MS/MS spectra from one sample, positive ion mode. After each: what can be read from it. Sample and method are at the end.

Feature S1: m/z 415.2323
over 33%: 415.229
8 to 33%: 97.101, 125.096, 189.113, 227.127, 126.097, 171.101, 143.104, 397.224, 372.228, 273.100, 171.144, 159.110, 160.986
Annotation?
Ion formula probably C21H35O8+. This ion alone may not settle the call. RT 266 s.

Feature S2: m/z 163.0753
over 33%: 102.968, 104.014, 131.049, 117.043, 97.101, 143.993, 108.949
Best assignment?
Ion formula probably C10H11O2+. A better scan would help confirm this. Much of the strong signal is not assigned to this ion. RT 258 s.

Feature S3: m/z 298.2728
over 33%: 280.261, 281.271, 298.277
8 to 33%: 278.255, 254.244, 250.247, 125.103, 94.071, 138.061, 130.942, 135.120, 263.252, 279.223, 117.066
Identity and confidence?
Composition C18H36NO2+; not identified further. Much of the strong signal is not assigned to this ion. RT 301 s.

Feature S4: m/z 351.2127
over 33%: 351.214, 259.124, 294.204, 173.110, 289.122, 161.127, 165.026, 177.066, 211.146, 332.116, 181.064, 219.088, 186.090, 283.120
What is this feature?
Ion formula probably C20H31O5+. A better scan would help confirm this. Much of the strong signal is not assigned to this ion. RT 274 s.

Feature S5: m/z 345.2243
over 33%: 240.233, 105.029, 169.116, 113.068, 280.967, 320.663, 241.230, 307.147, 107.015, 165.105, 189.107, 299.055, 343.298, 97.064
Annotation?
Ion formula probably C18H33O6+. A better scan would help confirm this. Much of the strong signal is not assigned to this ion. RT 313 s.

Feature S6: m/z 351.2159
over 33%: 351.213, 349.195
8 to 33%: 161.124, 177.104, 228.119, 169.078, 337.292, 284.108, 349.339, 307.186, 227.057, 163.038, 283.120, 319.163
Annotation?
Ion formula probably C20H31O5+. Much of the strong signal is not assigned to this ion. RT 278 s.

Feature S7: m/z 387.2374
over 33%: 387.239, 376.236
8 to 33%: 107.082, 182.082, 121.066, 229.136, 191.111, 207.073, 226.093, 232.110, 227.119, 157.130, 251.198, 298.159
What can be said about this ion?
Ion formula probably C20H35O7+. This ion alone may not settle the call. Much of the strong signal is not assigned to this ion. RT 260 s.

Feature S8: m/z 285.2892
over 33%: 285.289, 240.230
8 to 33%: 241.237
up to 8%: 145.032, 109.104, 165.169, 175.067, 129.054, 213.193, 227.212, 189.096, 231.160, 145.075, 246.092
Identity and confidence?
Ion C17H37N2O+, likely [M+H]+ of C17H36N2O; structure open. RT 290 s.
Fragment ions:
  240.230 = C15H30NO+ loss of C2H7N
  285.289 = C17H37N2O+ precursor
Candidates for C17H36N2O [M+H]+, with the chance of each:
  N-[2-(dimethylamino)ethyl]tridecanamide, CCCCCCCCCCCCC(=O)NCCN(C)C 18%
  N-[3-(Dimethylamino)propyl]dodecanamide, CCCCCCCCCCCC(=O)NCCCN(C)C 13%
  N-[3-(ethylamino)propyl]dodecanamide, CCCCCCCCCCCC(=O)NCCCNCC 6%
  none of these 63%

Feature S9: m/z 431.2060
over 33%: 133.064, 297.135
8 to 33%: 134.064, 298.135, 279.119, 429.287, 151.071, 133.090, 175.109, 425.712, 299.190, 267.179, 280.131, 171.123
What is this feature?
Ion formula probably C24H31O7+. A better scan would help confirm this. RT 307 s.

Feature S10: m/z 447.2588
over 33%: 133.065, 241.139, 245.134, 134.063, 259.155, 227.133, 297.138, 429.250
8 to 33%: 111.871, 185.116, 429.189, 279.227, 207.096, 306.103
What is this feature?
Mass differences fit H2O to 429.250. No confident formula. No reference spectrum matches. RT 281 s.

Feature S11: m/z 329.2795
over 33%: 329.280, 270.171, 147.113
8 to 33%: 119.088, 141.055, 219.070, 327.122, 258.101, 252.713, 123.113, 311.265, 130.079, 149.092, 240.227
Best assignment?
Ion formula probably C18H37N2O3+. A better scan would help confirm this. Much of the strong signal is not assigned to this ion. RT 287 s.

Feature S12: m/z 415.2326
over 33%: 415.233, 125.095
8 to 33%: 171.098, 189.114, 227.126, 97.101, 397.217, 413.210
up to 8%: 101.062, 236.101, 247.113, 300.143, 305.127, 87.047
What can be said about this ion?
Small ions: 97.101 C7H13+. No confident formula. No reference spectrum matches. RT 267 s.

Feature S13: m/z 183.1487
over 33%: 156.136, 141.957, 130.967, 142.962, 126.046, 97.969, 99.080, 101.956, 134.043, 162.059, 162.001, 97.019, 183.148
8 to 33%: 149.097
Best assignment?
Ion formula probably C10H19N2O+. The call may need more than this one scan. Much of the strong signal is not assigned to this ion. RT 281 s.

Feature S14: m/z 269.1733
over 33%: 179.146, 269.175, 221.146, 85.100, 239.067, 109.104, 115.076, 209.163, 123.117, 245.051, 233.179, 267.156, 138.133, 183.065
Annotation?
Ion formula probably C15H25O4+. A better scan would help confirm this. Much of the strong signal is not assigned to this ion. RT 313 s.

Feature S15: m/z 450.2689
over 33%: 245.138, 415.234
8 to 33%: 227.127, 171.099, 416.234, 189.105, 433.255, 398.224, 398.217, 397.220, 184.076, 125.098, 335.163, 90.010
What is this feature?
Ion formula probably C21H40NO9+. RT 267 s.
Fragment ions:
  184.076 = C12H10NO+
  227.127 = C12H19O4+
  245.138 = C12H21O5+
  397.220 = C21H33O7+ loss of 2 H2O + NH3
  398.217 = C20H32NO7+ loss of CH8O2
  415.234 = C21H35O8+ loss of H2O + NH3

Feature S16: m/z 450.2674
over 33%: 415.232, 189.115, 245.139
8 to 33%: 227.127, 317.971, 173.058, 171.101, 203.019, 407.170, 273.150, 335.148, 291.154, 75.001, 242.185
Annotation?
Composition C21H40NO9+; not identified further. Class: Glycerolipids. A better scan would help confirm this. RT 271 s.
Fragment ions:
  171.101 = C9H15O3+
  173.058 = C11H9O2+
  189.115 = C12H15NO+•
  203.019 = C7H7O7+
  227.127 = C12H19O4+
  245.139 = C12H21O5+
  415.232 = C21H35O8+ loss of H2O + NH3

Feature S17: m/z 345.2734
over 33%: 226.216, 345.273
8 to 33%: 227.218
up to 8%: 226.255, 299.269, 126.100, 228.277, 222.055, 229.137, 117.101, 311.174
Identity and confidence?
Ion C18H37N2O4+, likely [M+H]+ of C18H36N2O4; structure open. A better scan would help confirm this. RT 282 s.
Fragment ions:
  226.216 = C14H28NO+ loss of C4H9NO3
  345.273 = C18H37N2O4+ precursor
Candidates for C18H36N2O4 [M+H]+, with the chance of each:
  CCCCCCCCCCCC(=O)NCCN(CCO)CC(=O)O 27%
  N-[2-[2-(2-amino-2-oxoethoxy)ethoxy]ethyl]dodecanamide, CCCCCCCCCCCC(=O)NCCOCCOCC(N)=O 4%
  none of these 69%

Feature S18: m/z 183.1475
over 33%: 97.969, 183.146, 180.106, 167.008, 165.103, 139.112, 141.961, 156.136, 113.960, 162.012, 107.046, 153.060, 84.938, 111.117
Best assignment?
Mass differences fit HCN to 156.136. Small ions: 111.117 C8H15+. No confident formula. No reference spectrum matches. RT 271 s.

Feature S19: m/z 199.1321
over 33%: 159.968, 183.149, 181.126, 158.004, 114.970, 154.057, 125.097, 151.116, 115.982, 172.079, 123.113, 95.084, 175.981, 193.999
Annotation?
Composition C11H19O3+; not identified further. A better scan would help confirm this. Much of the strong signal is not assigned to this ion. RT 269 s.

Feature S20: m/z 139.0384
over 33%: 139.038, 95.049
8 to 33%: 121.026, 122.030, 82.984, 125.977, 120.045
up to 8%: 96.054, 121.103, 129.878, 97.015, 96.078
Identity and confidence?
Composition C7H7O3+; not identified further. A better scan would help confirm this. RT 261 s.

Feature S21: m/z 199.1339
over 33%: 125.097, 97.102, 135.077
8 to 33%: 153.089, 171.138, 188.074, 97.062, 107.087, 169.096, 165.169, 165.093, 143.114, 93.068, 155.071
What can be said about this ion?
Composition C11H19O3+; not identified further. A better scan would help confirm this. RT 266 s.

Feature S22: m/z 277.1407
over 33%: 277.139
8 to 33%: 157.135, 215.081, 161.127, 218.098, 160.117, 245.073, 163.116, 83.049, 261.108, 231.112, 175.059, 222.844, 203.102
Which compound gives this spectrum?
Ion formula probably C14H22NaO4+. This ion alone may not settle the call. RT 278 s.

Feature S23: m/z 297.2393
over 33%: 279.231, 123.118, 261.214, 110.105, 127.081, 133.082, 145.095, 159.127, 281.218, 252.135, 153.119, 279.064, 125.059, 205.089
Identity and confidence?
Composition C18H33O3+; not identified further. A better scan would help confirm this. Much of the strong signal is not assigned to this ion. RT 303 s.

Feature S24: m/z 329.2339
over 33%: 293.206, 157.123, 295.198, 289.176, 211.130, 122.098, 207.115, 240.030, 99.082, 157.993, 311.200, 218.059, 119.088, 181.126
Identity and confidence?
Ion formula probably C18H33O5+. A better scan would help confirm this. Much of the strong signal is not assigned to this ion. RT 278 s.

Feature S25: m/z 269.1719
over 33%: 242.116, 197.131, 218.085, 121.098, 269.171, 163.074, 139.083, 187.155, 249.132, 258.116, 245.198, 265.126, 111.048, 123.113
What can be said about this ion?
Ion formula probably C15H25O4+. A better scan would help confirm this. Much of the strong signal is not assigned to this ion. RT 304 s.

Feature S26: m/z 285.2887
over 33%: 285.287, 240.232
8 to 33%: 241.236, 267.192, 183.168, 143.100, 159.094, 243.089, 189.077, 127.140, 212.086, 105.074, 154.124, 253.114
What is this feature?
Ion C17H37N2O+, likely [M+H]+ of C17H36N2O; structure open. RT 292 s.

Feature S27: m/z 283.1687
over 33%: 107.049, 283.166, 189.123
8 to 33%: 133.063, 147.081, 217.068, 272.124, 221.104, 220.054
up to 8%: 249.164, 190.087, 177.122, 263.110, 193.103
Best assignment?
Ion C19H23O2+, likely [M+H]+ of C19H22O2; structure open. RT 270 s.
Fragment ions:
  107.049 = C7H7O+ loss of C12H16O
  147.081 = C10H11O+ loss of C9H12O
  283.166 = C19H23O2+ precursor

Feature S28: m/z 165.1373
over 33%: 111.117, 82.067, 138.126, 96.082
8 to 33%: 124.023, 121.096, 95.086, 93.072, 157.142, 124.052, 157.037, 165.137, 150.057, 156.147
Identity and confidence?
Ion formula probably C10H17N2+. A better scan would help confirm this. RT 263 s.

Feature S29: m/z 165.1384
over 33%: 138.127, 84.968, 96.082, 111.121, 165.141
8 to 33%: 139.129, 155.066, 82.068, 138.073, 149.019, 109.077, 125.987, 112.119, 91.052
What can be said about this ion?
Ion formula probably C10H17N2+. Much of the strong signal is not assigned to this ion. RT 265 s.

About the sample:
Sample origin: Homo sapiens
Instrument: maXis
Preparation in this study: Moist swabs (50% ethanol) extracted in ethanol-water 1:1; reverse phase C18 LC, positive electrospray on a maXis Impact HD QTOF; amitriptyline as internal standard.
Material: skin swab, thumb
Extract: ethanol-water (1:1)
Clinical group: healthy
Method: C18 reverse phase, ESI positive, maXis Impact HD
Title: Forensic study, swabs of hands and objects, 80 volunteers.
